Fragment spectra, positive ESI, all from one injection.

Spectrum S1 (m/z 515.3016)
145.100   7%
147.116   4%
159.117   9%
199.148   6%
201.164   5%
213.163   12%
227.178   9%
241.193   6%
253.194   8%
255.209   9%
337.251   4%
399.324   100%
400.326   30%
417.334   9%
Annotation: Ion formula C27H47O7S+; adduct and structure open. Much of the strong signal is not assigned to this ion. tR 4.7 min.

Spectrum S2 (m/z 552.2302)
147.975   3%
148.001   12%
213.125   3%
335.238   3%
393.241   4% = C21H33N2O5+
411.253   10%
474.361   4%
500.192   4%
500.240   3%
518.247   5%
534.221   10% = C24H32N5O9+ loss of H2O
535.230   6%
536.254   8%
552.230   100% = C24H34N5O10+ (precursor)
Annotation: Best ion formula, uncertain: C24H34N5O10+. This spectrum alone may not be enough to confirm it. tR 4.0 min.
Possible structures for C24H33N5O10 [M+H]+ (probability): CC(NC(=O)C(N)CC(=O)O)C(=O)NC(Cc1ccc(O)cc1)C(=O)N1CCCC1C(=O)NC(CO)C(=O)O: 0.29; other: 0.71

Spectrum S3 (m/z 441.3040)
110.068   19%
116.069   18%
120.080   25% = C8H10N+
156.077   19% = C6H10N3O2+
183.149   33% = C10H19N2O+
184.155   13%
185.162   36%
187.144   19% = C9H19N2O2+
199.177   22%
211.144   27% = C11H19N2O2+
213.162   17% = C16H21+
215.138   38% = C10H19N2O3+
229.153   100% = C11H21N2O3+
230.154   18%
Annotation: Best ion formula, uncertain: C22H41N4O5+. This scan alone may not settle the call. tR 3.5 min.

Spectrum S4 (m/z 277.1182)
103.041   5%
103.055   8% = C8H7+
120.054   4%
120.080   100% = C8H10N+
121.078   6%
124.088   7%
133.055   5%
149.070   6% = C8H9N2O+
166.086   10% = C9H12NO2+
167.083   36%
186.040   4%
186.089   7%
204.046   11%
231.113   4% = C13H15N2O2+ loss of CH2O2
Annotation: Best ion formula, uncertain: C14H17N2O4+. Class: Carboxylic acids and derivatives. tR 2.8 min.
Possible structures for C14H18N2O5 [M+H-H2O]+ (probability): Glutamylphenylalanine, NC(CCC(=O)NC(Cc1ccccc1)C(=O)O)C(=O)O: 0.12; other: 0.88

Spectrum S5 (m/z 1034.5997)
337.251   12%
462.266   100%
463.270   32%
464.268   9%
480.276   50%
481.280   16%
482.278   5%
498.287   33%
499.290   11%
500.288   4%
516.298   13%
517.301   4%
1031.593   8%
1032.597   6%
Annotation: Best ion formula, uncertain: C46H92N5O16S2+. This ion alone may not settle the call. tR 4.1 min.

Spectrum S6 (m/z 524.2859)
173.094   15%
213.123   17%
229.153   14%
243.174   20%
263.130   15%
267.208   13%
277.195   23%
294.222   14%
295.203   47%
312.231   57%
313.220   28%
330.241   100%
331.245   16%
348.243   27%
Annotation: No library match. No confident formula. tR 3.6 min.

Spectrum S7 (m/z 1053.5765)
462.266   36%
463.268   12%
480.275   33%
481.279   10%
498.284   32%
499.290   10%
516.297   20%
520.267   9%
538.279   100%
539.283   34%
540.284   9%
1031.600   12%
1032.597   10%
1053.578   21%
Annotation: Ion formula C52H90N2NaO14S2+; adduct and structure open. tR 4.2 min.

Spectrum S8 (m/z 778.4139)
136.077   13% = C8H10NO+
159.091   15% = C10H11N2+
185.164   25% = C10H21N2O+
213.159   38% = C11H21N2O2+
256.143   48% = C15H18N3O+
261.121   14%
284.138   75% = C16H18N3O2+
285.141   13%
289.116   15%
306.142   26%
385.186   15%
403.196   100%
404.200   21%
566.263   24% = C29H36N5O7+
Annotation: Tentatively CCC(C)C(N)C(=O)NC(C(=O)NC(Cc1ccc(O)cc1)C(=O)N1CCCC1C(=O)NC(Cc1c[nH]c2ccccc12)C(=O)NC(C(=O)O)C(C)O)C(C)C or a related isomer (C40H55N7O9, [M+H]+). Class: Polypeptides. tR 3.8 min.
Possible structures for C40H55N7O9 [M+H]+ (probability): CCC(C)C(N)C(=O)NC(C(=O)NC(Cc1ccc(O)cc1)C(=O)N1CCCC1C(=O)NC(Cc1c[nH]c2ccccc12)C(=O)NC(C(=O)O)C(C)O)C(C)C: 0.23; other: 0.77

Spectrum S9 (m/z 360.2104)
120.079   13% = C8H10N+
132.104   9%
136.071   7% = C3H10N3O3+
141.100   10%
156.078   10%
156.102   19% = C8H14NO2+
183.115   11% = C14H15+
184.099   7%
187.086   7% = C11H11N2O+
201.124   100% = C9H17N2O3+
202.123   8% = C13H16NO+
215.141   17%
229.122   8% = C15H17O2+
247.136   6%
Annotation: Likely formula C16H29N3O6 ([M+H]+, ion C16H30N3O6+). Class: Polypeptides. This scan alone may not settle the call. tR 3.0 min.
Possible structures for C16H29N3O6 [M+H]+ (probability): Asp-Ile-Ile, CCC(C)C(NC(=O)C(NC(=O)C(N)CC(=O)O)C(C)CC)C(=O)O: 0.09; Asp-Leu-Ile, CCC(C)C(NC(=O)C(CC(C)C)NC(=O)C(N)CC(=O)O)C(=O)O: 0.06; Asp-Leu-Leu, CC(C)CC(NC(=O)C(CC(C)C)NC(=O)C(N)CC(=O)O)C(=O)O: 0.06; Asp-Ile-Leu, CCC(C)C(NC(=O)C(N)CC(=O)O)C(=O)NC(CC(C)C)C(=O)O: 0.06; other: 0.73

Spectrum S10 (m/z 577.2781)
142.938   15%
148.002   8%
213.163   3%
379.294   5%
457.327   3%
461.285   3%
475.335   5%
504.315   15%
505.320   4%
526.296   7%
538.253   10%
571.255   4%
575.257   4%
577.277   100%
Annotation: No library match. No confident formula. tR 4.8 min.

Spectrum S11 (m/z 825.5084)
155.083   11%
199.185   17%
227.175   37% = C12H23N2O2+
256.132   14%
284.127   52%
285.123   9%
369.221   10%
397.205   61%
486.251   100%
487.260   27%
488.267   11%
599.344   10%
623.383   10%
825.506   14% = C39H69N8O11+ (precursor)
Annotation: Best ion formula, uncertain: C39H69N8O11+. This scan alone may not settle the call. tR 3.9 min.

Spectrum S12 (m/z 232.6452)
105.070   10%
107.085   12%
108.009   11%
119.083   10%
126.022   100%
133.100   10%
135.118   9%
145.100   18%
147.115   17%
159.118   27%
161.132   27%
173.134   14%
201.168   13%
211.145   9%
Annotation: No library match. No confident formula. tR 4.4 min.

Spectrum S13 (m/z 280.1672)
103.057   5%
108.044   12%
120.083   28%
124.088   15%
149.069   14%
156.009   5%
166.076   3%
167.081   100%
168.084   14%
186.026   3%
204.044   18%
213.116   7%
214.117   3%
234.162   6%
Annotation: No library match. Candidate ion formulas, none certain: C14H22N3O3+ (48% of fragment height). tR 2.8 min.

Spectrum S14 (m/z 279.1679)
95.058   8%
103.057   19%
110.070   15%
117.054   7% = C5H9O3+
120.080   100% = C8H10N+
121.084   9%
122.071   11%
149.072   9% = C8H9N2O+
156.079   11%
167.082   35% = C8H11N2O2+
173.126   16%
185.092   8% = C8H13N2O3+ loss of C7H10
204.039   8%
217.099   7%
Annotation: Best ion formula, uncertain: C15H23N2O3+. Class: Carboxylic acids and derivatives. tR 3.1 min.

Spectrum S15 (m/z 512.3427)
116.070   17% = C5H10NO2+
143.117   48% = C7H15N2O+
144.120   3%
171.113   100% = C8H15N2O2+
172.117   10%
183.148   3%
199.180   14% = C11H23N2O+
208.064   3%
215.143   5% = C15H19O+
227.179   5% = C17H23+
229.152   14%
239.175   9% = C13H23N2O2+
284.195   41% = C14H26N3O3+
285.198   6%
Annotation: Likely formula C25H45N5O6 ([M+H]+, ion C25H46N5O6+). tR 3.7 min.

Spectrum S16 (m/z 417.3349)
105.072   16%
133.101   20% = C10H13+
157.101   20% = C12H13+
159.118   31%
161.127   21%
173.131   22% = C13H17+
199.150   19%
213.163   33% = C16H21+
215.173   18%
227.181   21% = C17H23+
254.201   16%
255.206   23%
291.232   16% = C19H31O2+
399.324   100% = C27H43O2+ loss of H2O
Annotation: Ion formula C27H45O3+; adduct and structure open. This scan alone may not settle the call. tR 4.8 min.

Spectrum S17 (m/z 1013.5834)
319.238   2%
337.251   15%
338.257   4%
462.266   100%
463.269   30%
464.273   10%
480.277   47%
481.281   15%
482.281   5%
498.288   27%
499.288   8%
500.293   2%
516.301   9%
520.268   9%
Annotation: Best ion formula, uncertain: C52H89N2O13S2+. This ion alone may not settle the call. tR 4.3 min.

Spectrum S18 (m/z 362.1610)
107.084   7%
121.100   14% = C9H13+
135.079   15% = C9H11O+
135.117   4%
136.085   4%
149.097   15% = C10H13O+
163.074   6% = C10H11O2+
163.149   25% = C12H19+
164.152   4%
173.134   19% = C10H21S+
191.142   100% = C13H19O+
192.145   10%
219.138   43% = C14H19O2+
220.141   9%
Annotation: Best ion formula, uncertain: C16H28NO6S+. tR 3.7 min.

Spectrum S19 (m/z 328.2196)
110.070   9% = C5H8N3+
136.078   11%
154.059   10%
169.140   9%
171.150   14% = C9H19N2O+
173.099   11%
173.128   12% = C8H17N2O2+
182.056   12%
185.163   19% = C10H21N2O+
215.137   100% = C10H19N2O3+
216.145   10%
217.141   10%
229.152   37%
310.163   14%
Annotation: Best ion formula, uncertain: C16H30N3O4+. This scan alone may not settle the call. tR 2.8 min.
Possible structures for C16H29N3O4 [M+H]+ (probability): Ile-Pro-Val, CCC(C)C(N)C(=O)N1CCCC1C(=O)NC(C(=O)O)C(C)C: 0.24; Leu-Pro-Val, CC(C)CC(N)C(=O)N1CCCC1C(=O)NC(C(=O)O)C(C)C: 0.03; other: 0.73

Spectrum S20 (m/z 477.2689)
116.070   30% = C5H10NO2+
136.038   8% = C7H6NO2+
136.075   100% = C8H10NO+
137.081   14%
155.088   9%
171.152   49%
197.126   8% = C10H17N2O2+
199.143   26% = C10H19N2O2+
201.118   10%
219.115   8% = C17H15+
235.133   8% = C14H19O3+
262.105   6%
279.130   25% = C9H19N4O6+
280.135   7%
Annotation: Likely formula C24H36N4O6 ([M+H]+, ion C24H37N4O6+). This scan alone may not settle the call. tR 2.9 min.

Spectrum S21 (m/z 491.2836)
116.071   43% = C5H10NO2+
119.047   5%
136.076   100% = C8H10NO+
137.081   8%
185.164   85% = C10H21N2O+
186.168   10%
201.119   5%
213.158   48% = C11H21N2O2+
235.148   6% = C18H19+
262.102   4% = C9H16N3O6+
263.131   9%
279.133   51% = C14H19N2O4+
280.141   8%
400.109   4%
Annotation: Likely formula C25H38N4O6 ([M+H]+, ion C25H39N4O6+). Class: Polypeptides. This scan alone may not settle the call. tR 2.9 min.

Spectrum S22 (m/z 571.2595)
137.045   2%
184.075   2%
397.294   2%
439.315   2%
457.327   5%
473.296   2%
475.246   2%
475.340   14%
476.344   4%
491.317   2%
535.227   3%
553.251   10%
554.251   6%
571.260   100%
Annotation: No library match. No confident formula. Mass differences fit H2O to 553.251. tR 4.8 min.

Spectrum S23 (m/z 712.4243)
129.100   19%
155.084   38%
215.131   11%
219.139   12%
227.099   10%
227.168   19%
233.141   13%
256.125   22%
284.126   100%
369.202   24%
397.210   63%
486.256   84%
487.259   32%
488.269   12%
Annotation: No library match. No confident formula. tR 3.5 min.

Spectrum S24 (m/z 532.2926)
126.019   25% = C5H4NO3+
199.154   29%
208.066   30%
209.132   56% = C16H17+
225.163   43% = C17H21+
227.142   46% = C16H19O+
235.149   19%
253.152   33%
291.217   20% = C15H31O5+
317.227   35%
335.233   100% = C24H31O+
336.237   22%
460.252   77% = C26H38NO4S+ loss of H8O4
461.257   21%
Annotation: Best ion formula, uncertain: C26H46NO8S+. Class: Steroids and steroid derivatives. tR 3.6 min.
Possible structures for C26H45NO8S [M+H]+ (probability): CC(CCC(=O)NCCS(=O)(=O)O)C1CCC2C3C(O)CC4C(O)C(O)CCC4(C)C3CC(O)C12C: 0.15; CCC12CCC(O)CC1C(O)C(O)C1C3CCC(C(C)CCC(=O)NCCS(=O)(=O)O)C3C(O)CC12: 0.06; CC(CCC(=O)NCCS(=O)(=O)O)C1CCC2C3C(O)CC4CC(O)C(O)CC4(C)C3CC(O)C12C (in silico): 0.03; other: 0.76

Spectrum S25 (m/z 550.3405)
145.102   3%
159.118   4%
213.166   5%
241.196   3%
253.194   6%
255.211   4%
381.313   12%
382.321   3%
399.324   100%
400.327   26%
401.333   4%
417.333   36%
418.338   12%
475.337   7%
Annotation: Likely formula C27H48O8S ([M+NH4]+, ion C27H52NO8S+). tR 4.8 min.

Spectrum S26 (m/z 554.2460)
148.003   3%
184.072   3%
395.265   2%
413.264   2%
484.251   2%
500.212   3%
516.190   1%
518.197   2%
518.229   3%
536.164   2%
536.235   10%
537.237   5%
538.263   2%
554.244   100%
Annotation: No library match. No confident formula. Mass differences fit H2O to 536.235, 3 H2O to 500.212. tR 4.3 min.

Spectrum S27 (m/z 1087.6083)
417.336   21%
457.326   46%
458.333   12%
470.383   21%
475.339   77%
476.346   21%
479.278   11%
497.292   14%
550.338   16%
555.295   100%
556.297   32%
1007.657   32% = C54H96NaO15+ loss of OS2
1008.656   21%
1087.608   15% = C54H96NaO16S2+ (precursor)
Annotation: Ion formula C54H96NaO16S2+; adduct and structure open. Class: Steroids and steroid derivatives. tR 4.8 min.

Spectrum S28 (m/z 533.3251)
126.022   25% = C2H8NO3S+
145.101   30% = C11H13+
156.031   35% = C3H10NO4S+
159.118   31% = C12H15+
199.148   24% = C15H19+
213.162   38% = C16H21+
251.181   28%
337.250   51%
397.307   100% = C22H41N2O4+
398.315   40%
415.322   58% = C24H47O3S+
416.324   24%
462.270   82% = C26H40NO4S+ loss of H9NO3
463.267   28%
Annotation: Likely formula C26H45NO7S ([M+NH4]+, ion C26H49N2O7S+). Class: Steroids and steroid derivatives. tR 4.3 min.
Possible structures for C26H45NO7S [M+NH4]+ (probability): CC(CCC(=O)NCCS(=O)(=O)O)C1CCC2C3(O)CCC4CC(O)CCC4(C)C3CC(O)C12C: 0.07; CC1CC(O)CC2CC(O)C3C(CC(O)C4(C)C(C(C)CCC(=O)NCCS(=O)(=O)O)CCC34)C12: 0.05; CC(CCC(=O)NCCS(=O)(=O)O)C1CCC2C3CC(O)C4CC(O)CCC4(C)C3CC(O)C12C: 0.04; CC(CC(=O)NCCS(=O)(=O)O)CC1CCC2C3C(O)CC4CC(O)CCC4(C)C3CC(O)C12C: 0.03; other: 0.81

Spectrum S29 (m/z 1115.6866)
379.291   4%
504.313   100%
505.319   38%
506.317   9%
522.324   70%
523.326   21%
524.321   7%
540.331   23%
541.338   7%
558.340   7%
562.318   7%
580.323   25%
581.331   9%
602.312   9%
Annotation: Ion formula C58H103N2O14S2+; adduct and structure open. Much of the strong signal is not assigned to this ion. tR 4.9 min.

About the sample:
Source given for the study: animalia
Acquired on: maXis
Preparation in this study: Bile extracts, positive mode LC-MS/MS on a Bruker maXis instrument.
Method: positive mode LC-MS/MS, maXis
Material: bile
Project: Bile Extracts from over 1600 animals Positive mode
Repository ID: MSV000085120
